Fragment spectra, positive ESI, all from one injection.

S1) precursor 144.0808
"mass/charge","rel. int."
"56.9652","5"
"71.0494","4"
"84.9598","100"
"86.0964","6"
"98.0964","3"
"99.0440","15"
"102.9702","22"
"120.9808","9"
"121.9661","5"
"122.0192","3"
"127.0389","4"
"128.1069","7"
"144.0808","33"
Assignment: Tentative composition C10H10N+. Some main peaks are unassigned, so the spectrum may be mixed. It comes off at 1.3 min.

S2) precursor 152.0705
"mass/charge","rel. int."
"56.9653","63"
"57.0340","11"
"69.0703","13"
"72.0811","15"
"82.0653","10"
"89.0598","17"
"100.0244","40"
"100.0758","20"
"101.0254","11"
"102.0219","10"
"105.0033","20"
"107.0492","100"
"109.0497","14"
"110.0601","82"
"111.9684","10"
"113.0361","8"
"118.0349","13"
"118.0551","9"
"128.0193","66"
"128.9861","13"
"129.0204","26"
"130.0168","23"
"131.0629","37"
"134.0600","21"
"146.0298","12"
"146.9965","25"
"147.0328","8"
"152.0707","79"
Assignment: Ion C8H10NO2+, likely [M+H]+ of C8H9NO2; structure open. It comes off at 1.3 min.

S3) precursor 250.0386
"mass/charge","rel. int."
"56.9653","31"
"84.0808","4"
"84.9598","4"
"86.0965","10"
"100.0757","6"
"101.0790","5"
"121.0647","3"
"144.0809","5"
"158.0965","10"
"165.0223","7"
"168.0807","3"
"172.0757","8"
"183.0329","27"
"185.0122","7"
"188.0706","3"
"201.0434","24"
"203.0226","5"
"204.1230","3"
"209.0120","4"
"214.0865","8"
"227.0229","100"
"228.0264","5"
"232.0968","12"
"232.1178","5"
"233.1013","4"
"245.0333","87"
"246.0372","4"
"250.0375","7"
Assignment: Probably not a sample metabolite as such: calcium adduct ion, CaC10H12NO4+. It comes off at 1.3 min.

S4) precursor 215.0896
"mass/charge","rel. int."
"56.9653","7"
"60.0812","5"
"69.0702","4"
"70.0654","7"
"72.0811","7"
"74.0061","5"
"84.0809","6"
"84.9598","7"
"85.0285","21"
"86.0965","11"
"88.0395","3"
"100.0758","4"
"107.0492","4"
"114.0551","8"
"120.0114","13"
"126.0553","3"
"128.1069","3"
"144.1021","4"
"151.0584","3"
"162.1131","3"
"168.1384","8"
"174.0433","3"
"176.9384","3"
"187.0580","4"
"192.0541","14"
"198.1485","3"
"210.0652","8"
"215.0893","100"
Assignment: Likely inorganic or metal-containing ion. A better scan would help confirm this. It comes off at 1.4 min.

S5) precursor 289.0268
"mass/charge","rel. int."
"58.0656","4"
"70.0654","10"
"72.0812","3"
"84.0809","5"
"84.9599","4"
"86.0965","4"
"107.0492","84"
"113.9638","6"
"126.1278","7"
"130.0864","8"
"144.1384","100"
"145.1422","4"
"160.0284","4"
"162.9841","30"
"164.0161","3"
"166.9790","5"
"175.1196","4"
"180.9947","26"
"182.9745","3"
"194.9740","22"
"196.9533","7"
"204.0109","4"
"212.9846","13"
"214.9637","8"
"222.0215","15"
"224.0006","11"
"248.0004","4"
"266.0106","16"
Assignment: Low-mass fragments fit 107.0492 C7H7O+, 84.0809 C5H10N+, 70.0654 C4H8N+. It comes off at 1.3 min.

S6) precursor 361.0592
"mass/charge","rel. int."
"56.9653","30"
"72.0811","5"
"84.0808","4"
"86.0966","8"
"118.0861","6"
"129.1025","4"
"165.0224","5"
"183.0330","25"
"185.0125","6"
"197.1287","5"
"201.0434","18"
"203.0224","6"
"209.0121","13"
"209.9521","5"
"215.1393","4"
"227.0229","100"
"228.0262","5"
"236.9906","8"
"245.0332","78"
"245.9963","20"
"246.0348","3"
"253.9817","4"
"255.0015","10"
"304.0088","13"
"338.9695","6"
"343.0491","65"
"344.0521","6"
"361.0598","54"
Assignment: Likely metal adduct ion. It comes off at 1.4 min.

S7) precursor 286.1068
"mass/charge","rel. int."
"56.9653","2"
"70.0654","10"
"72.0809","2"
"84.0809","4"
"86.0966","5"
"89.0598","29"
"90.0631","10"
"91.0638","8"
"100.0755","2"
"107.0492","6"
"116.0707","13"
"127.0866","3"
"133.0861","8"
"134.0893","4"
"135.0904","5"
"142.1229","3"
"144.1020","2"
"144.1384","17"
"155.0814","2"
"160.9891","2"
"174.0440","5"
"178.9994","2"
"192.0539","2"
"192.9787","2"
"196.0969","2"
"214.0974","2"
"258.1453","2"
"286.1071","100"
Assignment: Low-mass fragments fit 144.1384 C8H18NO+, 144.1020 C7H14NO2+, 142.1229 C8H16NO+, 127.0866 C6H11N2O+, 116.0707 C5H10NO2+, 107.0492 C7H7O+, 89.0598 C4H9O2+, 86.0966 C5H12N+, 84.0809 C5H10N+, 72.0809 C4H10N+, 70.0654 C4H8N+. Often a marker: 89.0598 (polyethylene glycol unit), 86.0966 (leucine or isoleucine immonium), 84.0809 (lysine or pipecolate immonium); isomers are possible. It comes off at 1.4 min.

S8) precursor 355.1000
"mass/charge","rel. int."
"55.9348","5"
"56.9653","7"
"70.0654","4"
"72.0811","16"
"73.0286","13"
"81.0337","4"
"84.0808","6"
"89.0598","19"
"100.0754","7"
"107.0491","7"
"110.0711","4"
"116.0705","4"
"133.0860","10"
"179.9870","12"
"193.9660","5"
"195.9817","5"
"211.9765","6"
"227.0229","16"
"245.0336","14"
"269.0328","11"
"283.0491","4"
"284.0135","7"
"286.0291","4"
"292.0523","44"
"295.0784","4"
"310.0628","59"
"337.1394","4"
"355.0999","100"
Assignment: Low-mass fragments fit 116.0705 C5H10NO2+, 110.0711 C5H8N3+, 107.0491 C7H7O+, 89.0598 C4H9O2+, 84.0808 C5H10N+, 81.0337 C5H5O+, 73.0286 C3H5O2+, 72.0811 C4H10N+, 70.0654 C4H8N+. Often a marker: 89.0598 (polyethylene glycol unit); isomers are possible. It comes off at 1.4 min.

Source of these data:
Sample origin: Homo sapiens
Acquired on: Q Exactive
Study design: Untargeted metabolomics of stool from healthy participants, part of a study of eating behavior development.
Sample: method: C18 RP-UHPLC, Q Exactive, positive mode; clinical group: healthy; material: stool; extract: ethanol-water (9:1)
Study: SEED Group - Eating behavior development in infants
Tags: Metabolomics
Repository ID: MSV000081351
